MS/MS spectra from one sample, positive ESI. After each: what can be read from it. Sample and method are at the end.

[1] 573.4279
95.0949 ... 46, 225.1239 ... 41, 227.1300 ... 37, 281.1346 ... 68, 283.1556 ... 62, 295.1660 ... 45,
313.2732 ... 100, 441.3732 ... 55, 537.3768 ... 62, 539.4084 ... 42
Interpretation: Ion formula probably C34H57N2O5+. Another ion of the same compound would help confirm this. Estimated probability 0.85. Observed at 12.4 min.
Peaks:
- 225.1239 = C11H17N2O3+
- 227.1300 = C15H17NO+•
- 283.1556 = C18H21NO2+•
- 295.1660 = C15H23N2O4+
- 313.2732 = C19H37O3+
- 441.3732 = C30H49O2+

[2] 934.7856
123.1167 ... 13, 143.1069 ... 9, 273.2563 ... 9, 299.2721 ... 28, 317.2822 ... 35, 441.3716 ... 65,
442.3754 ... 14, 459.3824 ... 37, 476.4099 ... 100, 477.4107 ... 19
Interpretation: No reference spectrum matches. No confident formula. Small ions: 143.1069 C8H15O2+. Observed at 12.5 min.

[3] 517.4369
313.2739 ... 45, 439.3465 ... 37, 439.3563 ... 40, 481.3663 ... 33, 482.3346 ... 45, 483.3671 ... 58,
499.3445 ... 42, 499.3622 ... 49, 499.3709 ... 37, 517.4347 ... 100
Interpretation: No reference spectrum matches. No confident formula. Observed at 12.5 min.

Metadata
Source given for the study: eudicotyledons
Instrument: Maxis II q-TOF
Preparation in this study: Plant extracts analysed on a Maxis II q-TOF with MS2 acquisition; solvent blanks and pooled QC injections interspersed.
Data set: Various plant parts
Accession: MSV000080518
